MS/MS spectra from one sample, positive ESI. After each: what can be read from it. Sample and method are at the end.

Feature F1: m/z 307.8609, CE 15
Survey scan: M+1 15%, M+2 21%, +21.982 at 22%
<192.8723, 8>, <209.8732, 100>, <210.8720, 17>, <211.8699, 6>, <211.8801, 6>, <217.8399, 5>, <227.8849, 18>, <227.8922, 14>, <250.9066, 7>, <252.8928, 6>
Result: Reads as inorganic or metal-containing ion. This scan alone may not settle the call. Estimated probability 0.78. Eluted at 17.0 min.

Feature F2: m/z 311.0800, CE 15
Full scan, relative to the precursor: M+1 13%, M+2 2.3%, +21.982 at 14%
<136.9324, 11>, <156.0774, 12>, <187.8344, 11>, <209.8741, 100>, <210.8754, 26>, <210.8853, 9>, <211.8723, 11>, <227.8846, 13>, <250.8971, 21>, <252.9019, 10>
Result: Best ion formula, uncertain: C12H15N4O4S+. This scan alone may not settle the call. Much of the strong signal is not assigned to this ion. Eluted at 19.5 min.

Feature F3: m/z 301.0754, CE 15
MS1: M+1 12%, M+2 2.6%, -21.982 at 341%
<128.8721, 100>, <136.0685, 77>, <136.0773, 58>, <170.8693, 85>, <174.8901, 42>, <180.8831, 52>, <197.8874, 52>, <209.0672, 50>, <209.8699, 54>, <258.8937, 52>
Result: Best ion formula, uncertain: C18H15NaOP+. This ion alone may not settle the call. Much of the strong signal is not assigned to this ion. Eluted at 19.1 min.

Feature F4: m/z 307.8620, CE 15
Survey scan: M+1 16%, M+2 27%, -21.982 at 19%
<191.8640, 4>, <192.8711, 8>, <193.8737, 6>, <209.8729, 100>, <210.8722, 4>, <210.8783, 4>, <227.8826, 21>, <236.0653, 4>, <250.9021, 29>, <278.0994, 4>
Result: Reads as inorganic or metal-containing ion. Estimated probability 0.80. Eluted at 18.3 min.

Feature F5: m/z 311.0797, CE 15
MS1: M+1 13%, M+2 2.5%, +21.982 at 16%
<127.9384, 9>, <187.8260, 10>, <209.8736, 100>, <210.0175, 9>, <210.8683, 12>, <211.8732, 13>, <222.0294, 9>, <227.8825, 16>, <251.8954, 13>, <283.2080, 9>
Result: Best ion formula, uncertain: C12H15N4O4S+. This scan alone may not settle the call. Much of the strong signal is not assigned to this ion. Eluted at 19.8 min.

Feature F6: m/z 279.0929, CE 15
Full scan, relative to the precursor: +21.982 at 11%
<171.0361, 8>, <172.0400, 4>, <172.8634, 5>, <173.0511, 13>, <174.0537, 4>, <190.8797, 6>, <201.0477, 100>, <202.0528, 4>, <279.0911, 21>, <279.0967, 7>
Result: Tentatively Triphenylphosphine oxide, O=P(c1ccccc1)(c1ccccc1)c1ccccc1 (C18H15OP, [M+H]+). Class: Benzene and substituted derivatives. Estimated probability 0.69. Eluted at 18.2 min.
Annotated peaks: 201.0477 = C12H10OP+ | 279.0911 = C18H16OP+ precursor | 279.0967 = C18H16OP+ precursor
Possible structures for C18H15OP [M+H]+ (probability): Triphenylphosphine oxide, O=P(c1ccccc1)(c1ccccc1)c1ccccc1 69% | none of these 31%

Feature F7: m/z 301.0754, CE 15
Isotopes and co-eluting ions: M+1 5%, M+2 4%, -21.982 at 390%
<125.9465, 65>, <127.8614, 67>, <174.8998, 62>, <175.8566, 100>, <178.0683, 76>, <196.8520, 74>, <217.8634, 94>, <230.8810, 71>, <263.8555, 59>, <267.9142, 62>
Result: Best ion formula, uncertain: C18H15NaOP+. This ion alone may not settle the call. Much of the strong signal is not assigned to this ion. Eluted at 17.2 min.

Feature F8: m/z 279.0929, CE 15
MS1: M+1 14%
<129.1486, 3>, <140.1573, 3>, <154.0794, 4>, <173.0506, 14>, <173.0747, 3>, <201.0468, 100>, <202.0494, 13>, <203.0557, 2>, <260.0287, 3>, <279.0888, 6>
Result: Likely Triphenylphosphine oxide, O=P(c1ccccc1)(c1ccccc1)c1ccccc1 (C18H15OP, [M+H]+). Class: Benzene and substituted derivatives. This scan alone may not settle the call. Estimated probability 0.82. Eluted at 18.0 min.
Annotated peaks: 201.0468 = C12H10OP+ from *P(=O)(c1ccccc1)c1ccccc1
Possible structures for C18H15OP [M+H]+ (probability): Triphenylphosphine oxide, O=P(c1ccccc1)(c1ccccc1)c1ccccc1 82% | none of these 18%

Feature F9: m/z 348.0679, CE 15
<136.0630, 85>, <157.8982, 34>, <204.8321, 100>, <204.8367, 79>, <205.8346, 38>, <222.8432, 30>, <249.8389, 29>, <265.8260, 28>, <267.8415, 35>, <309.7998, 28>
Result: Best ion formula, uncertain: C10H15N5O7P+. This scan alone may not settle the call. Much of the strong signal is not assigned to this ion. The spectrum may be mixed. Eluted at 19.1 min.

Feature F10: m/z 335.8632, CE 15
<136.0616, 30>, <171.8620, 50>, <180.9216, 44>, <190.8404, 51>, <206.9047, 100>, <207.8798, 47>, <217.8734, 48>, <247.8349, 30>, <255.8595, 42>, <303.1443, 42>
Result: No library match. No formula scored well. The spectrum may be mixed. Eluted at 20.8 min.

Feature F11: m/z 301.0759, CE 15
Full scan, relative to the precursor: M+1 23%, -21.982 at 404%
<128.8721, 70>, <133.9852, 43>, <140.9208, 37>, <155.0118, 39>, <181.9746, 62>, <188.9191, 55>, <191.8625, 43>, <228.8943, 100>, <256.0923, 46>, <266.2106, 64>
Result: Composition C18H15NaOP+; not identified further. This ion alone may not settle the call. Much of the strong signal is not assigned to this ion. Eluted at 18.4 min.

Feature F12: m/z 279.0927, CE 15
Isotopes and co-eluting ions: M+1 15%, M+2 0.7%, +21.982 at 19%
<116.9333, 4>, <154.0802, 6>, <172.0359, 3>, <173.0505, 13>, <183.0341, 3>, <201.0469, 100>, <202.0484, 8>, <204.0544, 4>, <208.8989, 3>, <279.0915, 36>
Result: Tentatively Triphenylphosphine oxide, O=P(c1ccccc1)(c1ccccc1)c1ccccc1 (C18H15OP, [M+H]+). Class: Benzene and substituted derivatives. This scan alone may not settle the call. Estimated probability 0.63. Eluted at 19.3 min.
Annotated peaks: 201.0469 = C12H10OP+ | 279.0915 = C18H16OP+ precursor
Possible structures for C18H15OP [M+H]+ (probability): Triphenylphosphine oxide, O=P(c1ccccc1)(c1ccccc1)c1ccccc1 63% | none of these 37%

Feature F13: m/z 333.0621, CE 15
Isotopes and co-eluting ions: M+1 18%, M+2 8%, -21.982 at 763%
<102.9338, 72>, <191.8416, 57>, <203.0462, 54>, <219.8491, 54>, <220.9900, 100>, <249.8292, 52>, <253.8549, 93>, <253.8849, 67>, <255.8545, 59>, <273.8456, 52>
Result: Best ion formula, uncertain: C12H14N4NaO4S+. This ion alone may not settle the call. Much of the strong signal is not assigned to this ion. Eluted at 18.9 min.

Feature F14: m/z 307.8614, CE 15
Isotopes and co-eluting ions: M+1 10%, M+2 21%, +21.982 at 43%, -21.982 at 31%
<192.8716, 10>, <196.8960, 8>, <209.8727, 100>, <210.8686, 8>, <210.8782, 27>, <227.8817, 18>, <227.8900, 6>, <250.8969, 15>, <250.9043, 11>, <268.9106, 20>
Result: Reads as inorganic or metal-containing ion. Estimated probability 0.80. Eluted at 20.1 min.

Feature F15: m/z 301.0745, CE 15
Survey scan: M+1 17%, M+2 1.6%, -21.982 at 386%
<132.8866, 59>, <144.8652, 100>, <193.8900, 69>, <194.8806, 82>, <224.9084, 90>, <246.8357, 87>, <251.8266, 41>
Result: Composition C18H15NaOP+; not identified further. This ion alone may not settle the call. Much of the strong signal is not assigned to this ion. Eluted at 17.9 min.

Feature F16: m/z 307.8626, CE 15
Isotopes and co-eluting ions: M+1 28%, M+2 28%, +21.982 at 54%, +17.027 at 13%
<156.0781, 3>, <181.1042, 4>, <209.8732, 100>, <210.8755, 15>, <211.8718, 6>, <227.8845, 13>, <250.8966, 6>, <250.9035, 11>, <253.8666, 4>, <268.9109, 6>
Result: Reads as inorganic or metal-containing ion. This scan alone may not settle the call. Estimated probability 0.77. Eluted at 20.7 min.

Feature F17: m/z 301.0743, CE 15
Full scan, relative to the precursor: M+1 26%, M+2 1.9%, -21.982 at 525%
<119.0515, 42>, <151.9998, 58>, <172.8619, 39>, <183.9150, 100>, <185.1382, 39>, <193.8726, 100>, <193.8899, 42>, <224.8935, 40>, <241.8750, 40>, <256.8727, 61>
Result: Composition C18H15NaOP+; not identified further. This ion alone may not settle the call. Much of the strong signal is not assigned to this ion. Eluted at 19.4 min.

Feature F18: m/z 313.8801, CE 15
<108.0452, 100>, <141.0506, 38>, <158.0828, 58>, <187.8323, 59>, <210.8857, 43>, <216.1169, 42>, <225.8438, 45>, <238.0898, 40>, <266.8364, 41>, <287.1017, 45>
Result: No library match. No formula scored well. By mass alone: 108.0452 C6H6NO+. The spectrum may be mixed. Eluted at 20.5 min.

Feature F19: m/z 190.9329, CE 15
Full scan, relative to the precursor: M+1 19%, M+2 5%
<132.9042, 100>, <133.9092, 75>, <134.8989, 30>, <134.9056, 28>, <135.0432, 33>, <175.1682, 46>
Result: Reads as inorganic or metal-containing ion. Estimated probability 0.80. Eluted at 20.6 min.

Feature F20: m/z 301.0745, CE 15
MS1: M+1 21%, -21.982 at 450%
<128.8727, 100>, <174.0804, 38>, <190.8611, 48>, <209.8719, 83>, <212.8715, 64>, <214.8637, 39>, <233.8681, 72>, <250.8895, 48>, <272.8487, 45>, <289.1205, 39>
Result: Composition C18H15NaOP+; not identified further. This ion alone may not settle the call. Much of the strong signal is not assigned to this ion. Eluted at 20.0 min.

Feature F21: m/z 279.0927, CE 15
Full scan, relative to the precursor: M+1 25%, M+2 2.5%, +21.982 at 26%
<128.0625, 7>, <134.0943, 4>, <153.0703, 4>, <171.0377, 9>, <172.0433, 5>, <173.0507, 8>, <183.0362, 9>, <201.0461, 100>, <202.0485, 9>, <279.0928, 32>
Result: Tentatively Triphenylphosphine oxide, O=P(c1ccccc1)(c1ccccc1)c1ccccc1 (C18H15OP, [M+H]+). Class: Benzene and substituted derivatives. Estimated probability 0.68. Eluted at 19.7 min.
Annotated peaks: 201.0461 = C12H10OP+ | 279.0928 = C18H16OP+ precursor
Possible structures for C18H15OP [M+H]+ (probability): Triphenylphosphine oxide, O=P(c1ccccc1)(c1ccccc1)c1ccccc1 68% | none of these 32%

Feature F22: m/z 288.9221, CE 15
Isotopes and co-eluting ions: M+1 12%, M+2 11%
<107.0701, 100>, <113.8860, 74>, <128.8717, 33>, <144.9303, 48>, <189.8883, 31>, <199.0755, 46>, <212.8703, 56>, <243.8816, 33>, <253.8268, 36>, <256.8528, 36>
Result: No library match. No formula scored well. Eluted at 17.5 min.

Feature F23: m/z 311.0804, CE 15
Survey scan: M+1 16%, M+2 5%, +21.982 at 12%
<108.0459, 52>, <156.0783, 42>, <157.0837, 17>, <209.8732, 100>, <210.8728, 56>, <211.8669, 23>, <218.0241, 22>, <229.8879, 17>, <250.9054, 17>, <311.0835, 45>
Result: Best ion formula, uncertain: C12H15N4O4S+. This scan alone may not settle the call. Much of the strong signal is not assigned to this ion. Eluted at 19.2 min.

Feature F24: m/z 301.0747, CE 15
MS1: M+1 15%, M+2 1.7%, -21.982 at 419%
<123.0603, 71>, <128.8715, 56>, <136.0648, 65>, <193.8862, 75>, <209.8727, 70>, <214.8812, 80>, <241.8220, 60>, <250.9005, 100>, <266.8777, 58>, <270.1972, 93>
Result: Composition C18H15NaOP+; not identified further. This ion alone may not settle the call. Much of the strong signal is not assigned to this ion. Eluted at 20.6 min.

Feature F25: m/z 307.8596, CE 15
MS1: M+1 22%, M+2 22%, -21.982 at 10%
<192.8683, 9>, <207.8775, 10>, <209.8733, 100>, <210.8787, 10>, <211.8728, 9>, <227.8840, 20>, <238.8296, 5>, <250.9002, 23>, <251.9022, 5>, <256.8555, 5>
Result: Reads as inorganic or metal-containing ion. Estimated probability 0.80. Eluted at 17.6 min.

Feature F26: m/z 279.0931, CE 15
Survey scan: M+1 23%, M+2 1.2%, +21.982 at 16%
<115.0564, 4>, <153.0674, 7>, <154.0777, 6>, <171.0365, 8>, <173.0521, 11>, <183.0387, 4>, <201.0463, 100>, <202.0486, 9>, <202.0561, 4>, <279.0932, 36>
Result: Tentatively Triphenylphosphine oxide, O=P(c1ccccc1)(c1ccccc1)c1ccccc1 (C18H15OP, [M+H]+). Class: Benzene and substituted derivatives. This scan alone may not settle the call. Estimated probability 0.69. Eluted at 20.9 min.
Annotated peaks: 201.0463 = C12H10OP+ | 279.0932 = C18H16OP+ precursor
Possible structures for C18H15OP [M+H]+ (probability): Triphenylphosphine oxide, O=P(c1ccccc1)(c1ccccc1)c1ccccc1 69% | none of these 31%

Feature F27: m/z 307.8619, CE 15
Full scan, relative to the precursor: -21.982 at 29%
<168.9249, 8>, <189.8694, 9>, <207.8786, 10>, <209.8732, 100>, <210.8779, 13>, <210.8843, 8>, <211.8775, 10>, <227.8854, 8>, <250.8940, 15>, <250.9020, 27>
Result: Reads as inorganic or metal-containing ion. This scan alone may not settle the call. Estimated probability 0.78. Eluted at 18.9 min.

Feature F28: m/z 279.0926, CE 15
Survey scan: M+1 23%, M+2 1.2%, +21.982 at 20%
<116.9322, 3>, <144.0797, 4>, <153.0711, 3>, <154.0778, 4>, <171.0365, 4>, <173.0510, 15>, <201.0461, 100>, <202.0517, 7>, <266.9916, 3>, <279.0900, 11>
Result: Tentatively Triphenylphosphine oxide, O=P(c1ccccc1)(c1ccccc1)c1ccccc1 (C18H15OP, [M+H]+). Class: Benzene and substituted derivatives. Estimated probability 0.69. Eluted at 18.8 min.
Annotated peaks: 201.0461 = C12H10OP+
Possible structures for C18H15OP [M+H]+ (probability): Triphenylphosphine oxide, O=P(c1ccccc1)(c1ccccc1)c1ccccc1 69% | none of these 31%

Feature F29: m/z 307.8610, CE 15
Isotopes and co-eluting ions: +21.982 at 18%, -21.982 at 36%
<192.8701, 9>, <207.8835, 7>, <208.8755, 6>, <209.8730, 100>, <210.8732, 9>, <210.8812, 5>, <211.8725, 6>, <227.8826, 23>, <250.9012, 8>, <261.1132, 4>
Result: Reads as inorganic or metal-containing ion. Estimated probability 0.80. Eluted at 19.5 min.

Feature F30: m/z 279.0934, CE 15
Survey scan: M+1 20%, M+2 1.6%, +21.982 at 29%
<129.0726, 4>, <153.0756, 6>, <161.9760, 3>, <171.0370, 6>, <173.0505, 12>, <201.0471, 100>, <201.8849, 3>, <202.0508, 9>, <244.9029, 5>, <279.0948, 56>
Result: Tentatively Triphenylphosphine oxide, O=P(c1ccccc1)(c1ccccc1)c1ccccc1 (C18H15OP, [M+H]+). Class: Benzene and substituted derivatives. This scan alone may not settle the call. Estimated probability 0.69. Eluted at 19.0 min.
Annotated peaks: 201.0471 = C12H10OP+ | 279.0948 = C18H16OP+ precursor
Possible structures for C18H15OP [M+H]+ (probability): Triphenylphosphine oxide, O=P(c1ccccc1)(c1ccccc1)c1ccccc1 69% | none of these 31%

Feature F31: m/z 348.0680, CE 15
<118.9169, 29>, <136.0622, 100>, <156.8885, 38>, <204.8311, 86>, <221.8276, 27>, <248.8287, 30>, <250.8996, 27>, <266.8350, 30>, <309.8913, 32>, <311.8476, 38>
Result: Best ion formula, uncertain: C10H15N5O7P+. The call may need more than this one scan. Much of the strong signal is not assigned to this ion. The spectrum may be mixed. Eluted at 20.5 min.

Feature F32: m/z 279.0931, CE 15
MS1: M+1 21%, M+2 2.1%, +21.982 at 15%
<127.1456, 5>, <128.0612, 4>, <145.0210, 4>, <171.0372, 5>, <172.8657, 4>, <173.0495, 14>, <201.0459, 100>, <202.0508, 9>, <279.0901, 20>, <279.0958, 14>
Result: Tentatively Triphenylphosphine oxide, O=P(c1ccccc1)(c1ccccc1)c1ccccc1 (C18H15OP, [M+H]+). Class: Benzene and substituted derivatives. This scan alone may not settle the call. Estimated probability 0.70. Eluted at 20.3 min.
Annotated peaks: 201.0459 = C12H10OP+ | 279.0901 = C18H16OP+ precursor | 279.0958 = C18H16OP+ precursor
Possible structures for C18H15OP [M+H]+ (probability): Triphenylphosphine oxide, O=P(c1ccccc1)(c1ccccc1)c1ccccc1 70% | none of these 30%

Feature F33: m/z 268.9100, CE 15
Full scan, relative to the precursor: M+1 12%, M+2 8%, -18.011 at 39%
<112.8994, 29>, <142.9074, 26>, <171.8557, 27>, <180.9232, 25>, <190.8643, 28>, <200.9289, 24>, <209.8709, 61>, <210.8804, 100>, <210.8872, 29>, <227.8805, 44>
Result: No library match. No formula scored well. Precursor loses C6H6 to 190.8643. Eluted at 20.3 min.

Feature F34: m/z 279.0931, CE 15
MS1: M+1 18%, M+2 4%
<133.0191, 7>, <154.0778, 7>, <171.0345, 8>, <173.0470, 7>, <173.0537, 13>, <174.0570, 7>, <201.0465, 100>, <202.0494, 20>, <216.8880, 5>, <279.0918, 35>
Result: Tentatively Triphenylphosphine oxide, O=P(c1ccccc1)(c1ccccc1)c1ccccc1 (C18H15OP, [M+H]+). Class: Benzene and substituted derivatives. This scan alone may not settle the call. Estimated probability 0.54. Eluted at 17.6 min.
Annotated peaks: 201.0465 = C12H10OP+ | 279.0918 = C18H16OP+ precursor
Possible structures for C18H15OP [M+H]+ (probability): Triphenylphosphine oxide, O=P(c1ccccc1)(c1ccccc1)c1ccccc1 54% | none of these 46%

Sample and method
MS platform: Waters SYNAPT G2-S
